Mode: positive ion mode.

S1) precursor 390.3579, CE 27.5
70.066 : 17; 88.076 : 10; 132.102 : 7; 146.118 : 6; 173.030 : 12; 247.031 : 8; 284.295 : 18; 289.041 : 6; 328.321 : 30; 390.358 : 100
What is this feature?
[M+H]+ of C22H47NO4; probably CCCCCCCCCCCCCCN(CCOCCO)CCOCCO or a near isomer. Confidence 0.71.
Annotated peaks: 70.066: C4H8N+ | 88.076: C4H10NO+ | 132.102: C6H14NO2+ | 146.118: C7H16NO2+ | 284.295: C18H38NO+ | 328.321: C20H42NO2+ (C2H6O2 lost) | 390.358: C22H48NO4+ precursor
Chance of each structure for C22H47NO4 [M+H]+: CCCCCCCCCCCCCCN(CCOCCO)CCOCCO (71%) | something else (29%)

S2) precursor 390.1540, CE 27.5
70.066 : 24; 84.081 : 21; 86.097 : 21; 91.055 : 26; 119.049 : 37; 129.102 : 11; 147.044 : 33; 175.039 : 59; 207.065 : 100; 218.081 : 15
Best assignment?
Ion C20H24NO7+, likely [M+H]+ of C20H23NO7; structure open. Class: Cinnamic acids and derivatives. Confidence 0.83.
Annotated peaks: 70.066: C4H8N+ | 84.081: C5H10N+ | 86.097: C5H12N+ | 91.055: C7H7+ | 119.049: C8H7O+ | 147.044: C9H7O2+ | 175.039: C10H7O3+ | 207.065: C11H11O4+ | 218.081: C12H12NO3+

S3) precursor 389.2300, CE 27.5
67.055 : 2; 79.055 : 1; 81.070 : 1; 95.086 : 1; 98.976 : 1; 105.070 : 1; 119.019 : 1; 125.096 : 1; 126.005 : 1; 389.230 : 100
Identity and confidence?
Best ion formula, uncertain: C21H34NaO5+. Confidence 0.65.
Annotated peaks: 67.055: C5H7+ | 79.055: C6H7+ | 81.070: C6H9+ | 95.086: C7H11+ | 105.070: C8H9+ | 125.096: C8H13O+ | 389.230: C21H34NaO5+ precursor

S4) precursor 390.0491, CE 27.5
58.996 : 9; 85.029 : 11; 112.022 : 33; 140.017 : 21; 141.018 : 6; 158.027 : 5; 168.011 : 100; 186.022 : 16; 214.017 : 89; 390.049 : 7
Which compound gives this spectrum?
Losses from the precursor: C6H8O6 to 214.017. Tentative formulas, best first: C14H16NO10S+ (79% of fragment height).

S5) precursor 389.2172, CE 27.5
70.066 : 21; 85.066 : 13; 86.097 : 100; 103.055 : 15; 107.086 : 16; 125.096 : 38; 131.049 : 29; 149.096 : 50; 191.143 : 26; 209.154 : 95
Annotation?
Losses from the precursor: C6H12O6 to 209.154. Low-mass fragments fit 149.096 C10H13O+, 125.096 C8H13O+, 107.086 C8H11+, 103.055 C8H7+, 86.097 C5H12N+. Possible markers: 86.097 (leucine or isoleucine immonium).

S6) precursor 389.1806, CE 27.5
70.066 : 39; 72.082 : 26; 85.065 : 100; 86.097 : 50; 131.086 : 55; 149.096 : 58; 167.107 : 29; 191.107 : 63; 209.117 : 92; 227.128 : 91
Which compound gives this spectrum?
Losses from the precursor: C6H10O5 to 227.128, C6H12O6 to 209.117. Low-mass fragments fit 149.096 C10H13O+, 131.086 C10H11+, 86.097 C5H12N+, 85.065 C5H9O+. Possible markers: 86.097 (leucine or isoleucine immonium).

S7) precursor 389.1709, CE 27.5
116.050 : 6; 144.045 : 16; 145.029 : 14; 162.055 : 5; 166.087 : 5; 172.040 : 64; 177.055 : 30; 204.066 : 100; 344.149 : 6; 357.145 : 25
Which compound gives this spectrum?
Ion C20H25N2O6+, likely [M+H]+ of C20H24N2O6; structure open. Confidence 0.70.
Annotated peaks: 116.050: C8H6N+ | 144.045: C9H6NO+ | 145.029: C9H5O2+ | 162.055: C9H8NO2+ | 166.087: C9H12NO2+ | 172.040: C10H6NO2+ | 177.055: C10H9O3+ | 204.066: C11H10NO3+ | 344.149: C19H22NO5+ (CH3NO lost) | 357.145: C19H21N2O5+ (CH4O lost)

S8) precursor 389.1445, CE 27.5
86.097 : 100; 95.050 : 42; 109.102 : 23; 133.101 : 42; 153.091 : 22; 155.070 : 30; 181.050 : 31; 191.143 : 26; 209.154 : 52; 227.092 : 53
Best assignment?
Losses from the precursor: C6H10O5 to 227.092. Low-mass fragments fit 155.070 C8H11O3+, 133.101 C10H13+, 109.102 C8H13+, 95.050 C6H7O+, 86.097 C5H12N+. Possible markers: 86.097 (leucine or isoleucine immonium).

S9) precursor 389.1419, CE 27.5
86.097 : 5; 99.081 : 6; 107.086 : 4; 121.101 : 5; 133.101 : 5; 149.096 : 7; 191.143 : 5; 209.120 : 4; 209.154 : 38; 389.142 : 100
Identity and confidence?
Low-mass fragments fit 149.096 C10H13O+, 133.101 C10H13+, 121.101 C9H13+, 107.086 C8H11+, 99.081 C6H11O+, 86.097 C5H12N+.

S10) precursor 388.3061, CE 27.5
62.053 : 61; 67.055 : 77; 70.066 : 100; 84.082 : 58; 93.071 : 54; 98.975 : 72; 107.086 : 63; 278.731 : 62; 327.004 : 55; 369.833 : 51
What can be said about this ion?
Best ion formula, uncertain: C21H42NO5+. Some main peaks are unassigned, so the spectrum may be mixed.

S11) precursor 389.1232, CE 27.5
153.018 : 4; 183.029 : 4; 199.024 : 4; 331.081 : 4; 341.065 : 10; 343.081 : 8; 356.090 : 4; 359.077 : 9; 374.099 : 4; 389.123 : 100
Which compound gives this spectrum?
The ion is C20H21O8+. Confidence 1.00.
Annotated peaks: 153.018: C7H5O4+ | 183.029: C8H7O5+ | 199.024: C8H7O6+ | 331.081: C17H15O7+ (C3H6O lost) | 356.090: C19H16O7+• | 359.077: C18H15O8+ (C2H6 lost) | 389.123: C20H21O8+ precursor

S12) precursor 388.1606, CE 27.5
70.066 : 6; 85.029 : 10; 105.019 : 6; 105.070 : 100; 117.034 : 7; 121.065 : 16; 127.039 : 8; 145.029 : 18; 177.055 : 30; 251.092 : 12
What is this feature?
Tentative formulas, best first: C17H26NO9+ (83% of fragment height). Under C17H26NO9+: fragment formulas: 251.092 C13H15O5+, 177.055 C10H9O3+, 145.029 C9H5O2+, 127.039 C6H7O3+, 121.065 C8H9O+, 117.034 C8H5O+, 105.070 C8H9+, 105.019 C3H5O4+, 85.029 C4H5O2+.

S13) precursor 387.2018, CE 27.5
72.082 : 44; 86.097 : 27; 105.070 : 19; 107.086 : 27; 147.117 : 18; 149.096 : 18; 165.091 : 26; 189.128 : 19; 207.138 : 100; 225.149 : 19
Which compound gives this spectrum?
Losses from the precursor: C6H10O5 to 225.149, C6H12O6 to 207.138. Low-mass fragments fit 149.096 C10H13O+, 147.117 C11H15+, 107.086 C8H11+, 105.070 C8H9+, 86.097 C5H12N+. Possible markers: 86.097 (leucine or isoleucine immonium).

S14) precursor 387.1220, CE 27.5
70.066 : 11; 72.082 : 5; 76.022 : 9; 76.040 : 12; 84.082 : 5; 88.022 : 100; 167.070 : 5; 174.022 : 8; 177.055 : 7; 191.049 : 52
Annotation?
Tentative formulas, best first: C16H23N2O7S+ (68% of fragment height).

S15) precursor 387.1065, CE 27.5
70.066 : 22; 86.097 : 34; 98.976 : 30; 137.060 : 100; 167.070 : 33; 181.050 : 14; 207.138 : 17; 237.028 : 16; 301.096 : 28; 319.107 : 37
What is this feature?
Low-mass fragments fit 86.097 C5H12N+. Possible markers: 86.097 (leucine or isoleucine immonium).

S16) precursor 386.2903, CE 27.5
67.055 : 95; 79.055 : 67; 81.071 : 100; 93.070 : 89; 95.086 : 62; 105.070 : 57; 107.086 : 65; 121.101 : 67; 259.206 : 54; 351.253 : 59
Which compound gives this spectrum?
Tentatively the lipid MG 18:3;O (C21H36O5, [M+NH4]+). Confidence 0.56.
Annotated peaks: 67.055: C5H7+ | 79.055: C6H7+ | 81.071: C6H9+ | 93.070: C7H9+ | 95.086: C7H11+ | 105.070: C8H9+ | 107.086: C8H11+ | 121.101: C9H13+ | 259.206: C18H27O+ | 351.253: C21H35O4+ (H2O + NH3 lost)

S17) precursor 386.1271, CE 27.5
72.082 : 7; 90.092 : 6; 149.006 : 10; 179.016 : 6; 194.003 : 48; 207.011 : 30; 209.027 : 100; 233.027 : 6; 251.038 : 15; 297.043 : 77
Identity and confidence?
Tentative formulas, best first: C17H24NO7S+ (87% of fragment height). Under C17H24NO7S+: fragments: 297.043 C13H13O6S+, 251.038 C12H11O4S+, 209.027 C10H9O3S+, 207.011 C10H7O3S+, 179.016 C9H7O2S+, 149.006 C8H5OS+, 90.092 C4H12NO+, 72.082 C4H10N+.

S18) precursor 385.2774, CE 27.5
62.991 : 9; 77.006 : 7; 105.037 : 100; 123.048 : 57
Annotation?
Tentative formulas, best first: C22H41O3S+ (73% of fragment height).

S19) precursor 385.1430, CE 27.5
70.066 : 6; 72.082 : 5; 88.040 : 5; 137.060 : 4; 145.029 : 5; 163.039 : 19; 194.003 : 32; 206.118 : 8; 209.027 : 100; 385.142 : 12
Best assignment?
Best ion formula, uncertain: C17H25N2O6S+. Confidence 0.64.
Annotated peaks: 70.066: C4H8N+ | 72.082: C4H10N+ | 88.040: C3H6NO2+ | 137.060: C8H9O2+ | 145.029: C9H5O2+ | 163.039: C9H7O3+ | 194.003: C9H6O3S+• | 206.118: C12H16NO2+ | 209.027: C10H9O3S+ | 385.142: C17H25N2O6S+ precursor

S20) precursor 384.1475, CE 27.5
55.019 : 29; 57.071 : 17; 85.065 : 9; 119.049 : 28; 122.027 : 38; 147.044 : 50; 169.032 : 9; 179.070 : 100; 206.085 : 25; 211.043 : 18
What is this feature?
Ion C18H26NO6S+, likely [M+H]+ of C18H25NO6S; structure open. Confidence 0.80.
Annotated peaks: 55.019: C3H3O+ | 57.071: C4H9+ | 85.065: C5H9O+ | 119.049: C8H7O+ | 122.027: C3H8NO2S+ | 147.044: C9H7O2+ | 169.032: C8H9O2S+ | 179.070: C10H11O3+ | 206.085: C8H16NO3S+ | 211.043: C10H11O3S+
Chance of each structure for C18H25NO6S [M+H]+: COc1ccc(C(CC(=O)OC(C)C)SCC(NC(C)=O)C(=O)O)cc1 (in silico) (9%) | CCCOC(=O)CC(SCC(NC(C)=O)C(=O)O)c1ccc(OC)cc1 (in silico) (7%) | COC(=O)CC(SCC(N)C(=O)O)c1ccc(OCC=C(C)CO)cc1 (in silico) (4%) | something else (80%)

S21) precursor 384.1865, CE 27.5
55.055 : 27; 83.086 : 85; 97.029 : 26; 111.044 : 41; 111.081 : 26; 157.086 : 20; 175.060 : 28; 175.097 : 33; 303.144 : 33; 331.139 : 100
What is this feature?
Best ion formula, uncertain: C15H30NO10+. Confidence 0.80.
Annotated peaks: 55.055: C4H7+ | 83.086: C6H11+ | 97.029: C5H5O2+ | 111.044: C6H7O2+ | 111.081: C7H11O+ | 157.086: C8H13O3+ | 175.060: C7H11O5+ | 175.097: C8H15O4+ | 303.144: C14H23O7+ (CH7NO3 lost) | 331.139: C15H23O8+ (2 H2O + NH3 lost)

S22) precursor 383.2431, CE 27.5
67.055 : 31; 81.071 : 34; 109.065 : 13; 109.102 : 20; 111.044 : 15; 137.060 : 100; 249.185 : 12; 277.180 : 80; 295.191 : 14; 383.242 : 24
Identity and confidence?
Ion C21H35O6+, likely [M+H]+ of C21H34O6; structure open. Confidence 0.80.
Annotated peaks: 67.055: C5H7+ | 81.071: C6H9+ | 109.065: C7H9O+ | 109.102: C8H13+ | 111.044: C6H7O2+ | 137.060: C8H9O2+ | 249.185: C16H25O2+ | 277.180: C17H25O3+ | 295.191: C17H27O4+ (C4H8O2 lost) | 383.242: C21H35O6+ precursor

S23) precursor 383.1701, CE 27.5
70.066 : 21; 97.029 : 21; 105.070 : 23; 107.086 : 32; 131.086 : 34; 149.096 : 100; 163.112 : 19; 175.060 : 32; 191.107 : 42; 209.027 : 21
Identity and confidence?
Low-mass fragments fit 163.112 C11H15O+, 149.096 C10H13O+, 131.086 C10H11+, 107.086 C8H11+, 105.070 C8H9+, 97.029 C5H5O2+.

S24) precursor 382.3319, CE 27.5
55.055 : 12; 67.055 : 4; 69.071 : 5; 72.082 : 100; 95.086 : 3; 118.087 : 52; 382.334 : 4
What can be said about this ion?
Tentatively the lipid FA 18:1 amide of valine (C23H43NO3, [M+H]+). Confidence 0.60.
Annotated peaks: 55.055: C4H7+ | 69.071: C5H9+ | 72.082: C4H10N+ | 118.087: C5H12NO2+ | 382.334: C23H44NO3+ precursor

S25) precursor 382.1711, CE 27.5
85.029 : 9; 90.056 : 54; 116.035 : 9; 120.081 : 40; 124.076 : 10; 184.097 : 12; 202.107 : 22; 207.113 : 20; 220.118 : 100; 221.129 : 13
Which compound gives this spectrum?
Tentatively CC(C)(COC1OC(CO)C(O)C(O)C1O)C(O)C(=O)NCCC(=O)O or a related isomer (C15H27NO10, [M+H]+). Confidence 0.67.
Annotated peaks: 85.029: C4H5O2+ | 90.056: C3H8NO2+ | 116.035: C4H6NO3+ | 120.081: C8H10N+ | 124.076: C7H10NO+ | 184.097: C9H14NO3+ | 202.107: C9H16NO4+ | 220.118: C9H18NO5+
Chance of each structure for C15H27NO10 [M+H]+: CC(C)(COC1OC(CO)C(O)C(O)C1O)C(O)C(=O)NCCC(=O)O (10%) | something else (90%)

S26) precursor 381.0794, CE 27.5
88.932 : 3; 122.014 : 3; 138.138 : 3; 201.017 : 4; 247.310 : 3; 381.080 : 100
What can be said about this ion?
Best ion formula, uncertain: C15H18NaO10+.

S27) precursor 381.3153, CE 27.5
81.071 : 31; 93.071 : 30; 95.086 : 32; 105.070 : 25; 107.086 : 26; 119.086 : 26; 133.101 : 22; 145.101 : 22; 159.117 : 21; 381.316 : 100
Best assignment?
Best ion formula, uncertain: C27H41O+. Confidence 0.76.
Annotated peaks: 81.071: C6H9+ | 93.071: C7H9+ | 95.086: C7H11+ | 105.070: C8H9+ | 107.086: C8H11+ | 119.086: C9H11+ | 133.101: C10H13+ | 145.101: C11H13+ | 159.117: C12H15+ | 381.316: C27H41O+ precursor

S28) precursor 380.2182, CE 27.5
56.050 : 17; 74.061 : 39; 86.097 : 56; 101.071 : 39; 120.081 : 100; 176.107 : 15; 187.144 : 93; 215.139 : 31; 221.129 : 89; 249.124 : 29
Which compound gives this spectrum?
Ion C19H30N3O5+, likely [M+H]+ of C19H29N3O5; structure open. Class: Polypeptides. Confidence 0.99.
Annotated peaks: 56.050: C3H6N+ | 74.061: C3H8NO+ | 86.097: C5H12N+ | 101.071: C4H9N2O+ | 120.081: C8H10N+ | 176.107: C11H14NO+ | 187.144: C9H19N2O2+ | 215.139: C10H19N2O3+ | 221.129: C12H17N2O2+ | 249.124: C13H17N2O3+
Chance of each structure for C19H29N3O5 [M+H]+: Thr-Phe-Ile, CCC(C)C(NC(=O)C(Cc1ccccc1)NC(=O)C(N)C(C)O)C(=O)O (16%) | Thr-Phe-Leu, CC(C)CC(NC(=O)C(Cc1ccccc1)NC(=O)C(N)C(C)O)C(=O)O (5%) | something else (79%)

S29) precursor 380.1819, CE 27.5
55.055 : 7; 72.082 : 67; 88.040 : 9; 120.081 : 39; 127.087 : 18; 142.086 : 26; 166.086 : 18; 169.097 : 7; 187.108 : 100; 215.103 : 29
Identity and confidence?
Tentatively Asp-Val-Phe, CC(C)C(NC(=O)C(N)CC(=O)O)C(=O)NC(Cc1ccccc1)C(=O)O or a related isomer (C18H25N3O6, [M+H]+). Confidence 0.67.
Annotated peaks: 55.055: C4H7+ | 72.082: C4H10N+ | 88.040: C3H6NO2+ | 120.081: C8H10N+ | 127.087: C6H11N2O+ | 142.086: C7H12NO2+ | 166.086: C9H12NO2+ | 169.097: C8H13N2O2+ | 187.108: C8H15N2O3+ | 215.103: C9H15N2O4+
Chance of each structure for C18H25N3O6 [M+H]+: Asp-Val-Phe, CC(C)C(NC(=O)C(N)CC(=O)O)C(=O)NC(Cc1ccccc1)C(=O)O (67%) | something else (33%)

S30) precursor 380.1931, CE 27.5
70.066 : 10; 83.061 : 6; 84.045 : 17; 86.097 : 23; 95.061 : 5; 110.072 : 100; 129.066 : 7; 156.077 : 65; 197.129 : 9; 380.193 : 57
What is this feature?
Best ion formula, uncertain: C17H26N5O5+. Confidence 0.84.
Annotated peaks: 70.066: C4H8N+ | 83.061: C4H7N2+ | 84.045: C4H6NO+ | 86.097: C5H12N+ | 95.061: C5H7N2+ | 110.072: C5H8N3+ | 129.066: C5H9N2O2+ | 156.077: C6H10N3O2+ | 197.129: C10H17N2O2+ | 380.193: C17H26N5O5+ precursor

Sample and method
Study organism: Bassia scoparia
MS platform: Q Exactive
Title: Reference metabolome of Bassia scoparia, several tissues, redundant spectra removed
